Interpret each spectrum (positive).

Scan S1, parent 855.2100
216.9259 0.01 / 223.0622 0.01 / 226.9480 0.01
285.0122 0.01 / 299.0571 0.01 <C7H16NaO11+> / 300.0653 0.01
301.0609 0.01 / 355.0654 0.02 <C15H15O10+> / 356.0663 0.01
357.0667 0.01 / 358.0676 0.01 <C18H14O8+•> / 359.0279 0.01 <C6H15O17+>
361.0243 0.01 / 372.1107 0.01 <C25H17NaO2+•> / 373.1008 0.01
374.0941 0.01 / 429.0838 0.01 / 855.2089 1.00 <C42H40NaO18+ precursor>
Annotation?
Ion formula probably C42H40NaO18+. This scan alone may not settle the call. Estimated probability 0.76. RT 562 s.

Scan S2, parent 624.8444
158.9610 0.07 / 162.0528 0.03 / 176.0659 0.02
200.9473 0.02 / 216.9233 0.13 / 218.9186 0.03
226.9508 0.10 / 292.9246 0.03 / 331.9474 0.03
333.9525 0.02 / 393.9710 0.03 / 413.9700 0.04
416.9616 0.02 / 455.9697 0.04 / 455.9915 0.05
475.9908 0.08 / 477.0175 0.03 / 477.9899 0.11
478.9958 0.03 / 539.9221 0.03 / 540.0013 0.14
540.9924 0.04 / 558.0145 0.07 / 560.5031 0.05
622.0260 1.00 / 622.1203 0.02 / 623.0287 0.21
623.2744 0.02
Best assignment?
Reads as inorganic or metal-containing ion. This scan alone may not settle the call. Estimated probability 0.78. RT 567 s.

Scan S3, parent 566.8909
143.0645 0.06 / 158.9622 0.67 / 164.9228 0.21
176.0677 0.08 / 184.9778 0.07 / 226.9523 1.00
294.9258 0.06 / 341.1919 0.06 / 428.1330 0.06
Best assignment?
Reads as inorganic or metal-containing ion. Estimated probability 0.65. RT 583 s.

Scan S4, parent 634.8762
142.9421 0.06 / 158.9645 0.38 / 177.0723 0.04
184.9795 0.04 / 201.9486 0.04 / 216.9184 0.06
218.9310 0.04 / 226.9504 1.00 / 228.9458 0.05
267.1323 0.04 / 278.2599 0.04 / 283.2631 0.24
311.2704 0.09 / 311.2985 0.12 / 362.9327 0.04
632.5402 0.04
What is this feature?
Reads as inorganic or metal-containing ion. Estimated probability 0.80. RT 587 s.

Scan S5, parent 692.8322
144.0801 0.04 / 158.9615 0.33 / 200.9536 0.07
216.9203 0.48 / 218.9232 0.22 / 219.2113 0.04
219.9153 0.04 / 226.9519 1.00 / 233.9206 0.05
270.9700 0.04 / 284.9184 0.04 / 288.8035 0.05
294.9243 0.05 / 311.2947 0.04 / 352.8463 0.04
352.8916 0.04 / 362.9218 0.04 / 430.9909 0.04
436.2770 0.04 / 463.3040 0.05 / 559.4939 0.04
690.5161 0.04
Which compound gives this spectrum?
Reads as inorganic or metal-containing ion. Estimated probability 0.80. RT 587 s.

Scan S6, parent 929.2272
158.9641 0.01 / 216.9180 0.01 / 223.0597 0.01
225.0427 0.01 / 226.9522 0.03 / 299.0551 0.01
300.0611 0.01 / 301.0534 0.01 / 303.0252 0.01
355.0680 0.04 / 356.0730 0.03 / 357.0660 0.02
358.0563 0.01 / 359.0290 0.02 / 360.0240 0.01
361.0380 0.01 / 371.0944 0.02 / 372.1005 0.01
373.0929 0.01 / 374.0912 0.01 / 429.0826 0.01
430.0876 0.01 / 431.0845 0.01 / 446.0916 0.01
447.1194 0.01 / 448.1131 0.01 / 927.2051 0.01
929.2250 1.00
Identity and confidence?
Reads as siloxane background ion. This scan alone may not settle the call. Estimated probability 0.93. RT 588 s.

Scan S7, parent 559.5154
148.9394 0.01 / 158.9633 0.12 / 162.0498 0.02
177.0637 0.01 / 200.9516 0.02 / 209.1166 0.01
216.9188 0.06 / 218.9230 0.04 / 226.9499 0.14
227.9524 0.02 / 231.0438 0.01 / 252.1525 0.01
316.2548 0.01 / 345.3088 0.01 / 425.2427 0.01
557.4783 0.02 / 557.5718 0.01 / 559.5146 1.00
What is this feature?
Reads as inorganic or metal-containing ion. Estimated probability 0.80. RT 588 s.

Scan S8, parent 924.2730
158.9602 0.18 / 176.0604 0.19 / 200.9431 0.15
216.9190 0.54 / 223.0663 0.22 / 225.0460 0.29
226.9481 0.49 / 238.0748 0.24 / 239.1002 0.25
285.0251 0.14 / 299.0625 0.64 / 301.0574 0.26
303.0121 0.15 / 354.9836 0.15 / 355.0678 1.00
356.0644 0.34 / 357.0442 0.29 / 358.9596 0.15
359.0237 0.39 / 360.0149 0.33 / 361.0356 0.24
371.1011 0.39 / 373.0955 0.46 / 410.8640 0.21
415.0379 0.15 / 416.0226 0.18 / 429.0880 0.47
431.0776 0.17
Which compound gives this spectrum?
Reads as siloxane background ion. This scan alone may not settle the call. Estimated probability 0.86. RT 589 s.

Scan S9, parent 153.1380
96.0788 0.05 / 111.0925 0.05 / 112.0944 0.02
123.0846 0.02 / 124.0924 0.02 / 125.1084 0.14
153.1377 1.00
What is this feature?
Composition C9H17N2+; not identified further. This scan alone may not settle the call. RT 590 s.

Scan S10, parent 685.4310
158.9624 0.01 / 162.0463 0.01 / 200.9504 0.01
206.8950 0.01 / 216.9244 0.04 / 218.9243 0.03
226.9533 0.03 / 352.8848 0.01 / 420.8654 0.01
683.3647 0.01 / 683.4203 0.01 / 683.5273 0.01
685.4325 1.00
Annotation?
Composition C42H63NaO4P+; not identified further. This ion alone may not settle the call. RT 591 s.

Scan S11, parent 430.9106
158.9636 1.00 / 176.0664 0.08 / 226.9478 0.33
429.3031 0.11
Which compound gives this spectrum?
Reads as inorganic or metal-containing ion. Estimated probability 0.80. RT 594 s.

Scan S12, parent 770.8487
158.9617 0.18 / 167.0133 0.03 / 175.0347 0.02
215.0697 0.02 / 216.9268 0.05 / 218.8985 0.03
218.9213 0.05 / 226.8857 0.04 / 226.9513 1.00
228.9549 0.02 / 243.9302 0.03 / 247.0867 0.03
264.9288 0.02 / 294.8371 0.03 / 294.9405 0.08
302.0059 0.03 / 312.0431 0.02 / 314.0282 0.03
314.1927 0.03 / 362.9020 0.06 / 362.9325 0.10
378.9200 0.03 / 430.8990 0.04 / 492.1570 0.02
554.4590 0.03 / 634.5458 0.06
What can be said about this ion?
Likely salt cluster ion: C11H7O18F6Na10+. Estimated probability 0.90. RT 612 s.

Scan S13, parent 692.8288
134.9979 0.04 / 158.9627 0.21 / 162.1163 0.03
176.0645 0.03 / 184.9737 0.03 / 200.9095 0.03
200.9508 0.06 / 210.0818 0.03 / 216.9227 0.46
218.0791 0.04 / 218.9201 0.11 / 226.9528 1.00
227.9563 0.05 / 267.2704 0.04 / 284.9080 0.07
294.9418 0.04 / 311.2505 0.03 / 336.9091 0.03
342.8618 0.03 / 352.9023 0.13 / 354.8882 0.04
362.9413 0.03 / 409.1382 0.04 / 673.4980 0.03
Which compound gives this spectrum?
Reads as inorganic or metal-containing ion. Estimated probability 0.80. RT 612 s.

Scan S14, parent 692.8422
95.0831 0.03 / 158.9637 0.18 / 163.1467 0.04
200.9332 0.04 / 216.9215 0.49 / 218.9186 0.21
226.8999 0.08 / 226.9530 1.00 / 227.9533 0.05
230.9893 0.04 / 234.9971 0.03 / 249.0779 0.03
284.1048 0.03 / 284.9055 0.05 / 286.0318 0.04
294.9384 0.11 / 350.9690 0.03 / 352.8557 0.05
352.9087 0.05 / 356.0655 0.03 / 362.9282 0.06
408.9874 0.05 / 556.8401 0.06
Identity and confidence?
Reads as inorganic or metal-containing ion. Estimated probability 0.80. RT 613 s.

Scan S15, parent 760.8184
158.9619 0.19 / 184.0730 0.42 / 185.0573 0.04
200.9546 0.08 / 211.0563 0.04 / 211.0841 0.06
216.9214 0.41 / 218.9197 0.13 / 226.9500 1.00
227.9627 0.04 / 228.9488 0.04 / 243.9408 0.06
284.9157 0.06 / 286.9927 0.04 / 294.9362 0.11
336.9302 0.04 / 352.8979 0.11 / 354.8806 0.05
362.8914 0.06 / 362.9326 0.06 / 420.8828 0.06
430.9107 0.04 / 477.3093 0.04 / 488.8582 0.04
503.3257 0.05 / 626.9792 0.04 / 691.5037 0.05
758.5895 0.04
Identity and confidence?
Likely salt cluster ion: C10H10O20ClNa12+. Estimated probability 0.61. RT 614 s.

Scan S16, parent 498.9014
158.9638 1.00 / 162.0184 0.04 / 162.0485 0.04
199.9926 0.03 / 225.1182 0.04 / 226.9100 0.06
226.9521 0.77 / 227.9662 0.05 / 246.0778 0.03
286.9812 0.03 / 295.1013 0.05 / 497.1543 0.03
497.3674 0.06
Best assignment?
Reads as inorganic or metal-containing ion. This scan alone may not settle the call. Estimated probability 0.76. RT 615 s.

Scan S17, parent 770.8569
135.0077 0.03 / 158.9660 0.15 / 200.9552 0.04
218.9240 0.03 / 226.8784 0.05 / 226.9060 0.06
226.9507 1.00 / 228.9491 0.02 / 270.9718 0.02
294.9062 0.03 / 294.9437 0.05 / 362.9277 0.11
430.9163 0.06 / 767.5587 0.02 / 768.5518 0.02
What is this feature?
Likely salt cluster ion: C11H7O18F6Na10+. Estimated probability 0.90. RT 615 s.

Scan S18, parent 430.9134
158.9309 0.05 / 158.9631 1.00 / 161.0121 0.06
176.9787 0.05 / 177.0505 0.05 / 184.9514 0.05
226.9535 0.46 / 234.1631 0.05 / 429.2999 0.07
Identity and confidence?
Likely salt cluster ion: C6O6F9Na4+. Estimated probability 0.95. RT 624 s.

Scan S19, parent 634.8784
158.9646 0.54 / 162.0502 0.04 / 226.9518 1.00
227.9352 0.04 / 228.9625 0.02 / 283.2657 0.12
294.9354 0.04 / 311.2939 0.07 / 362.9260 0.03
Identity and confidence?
Reads as inorganic or metal-containing ion. Estimated probability 0.80. RT 643 s.

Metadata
Source given for the study: animalia
Mass spectrometer: maXis
Preparation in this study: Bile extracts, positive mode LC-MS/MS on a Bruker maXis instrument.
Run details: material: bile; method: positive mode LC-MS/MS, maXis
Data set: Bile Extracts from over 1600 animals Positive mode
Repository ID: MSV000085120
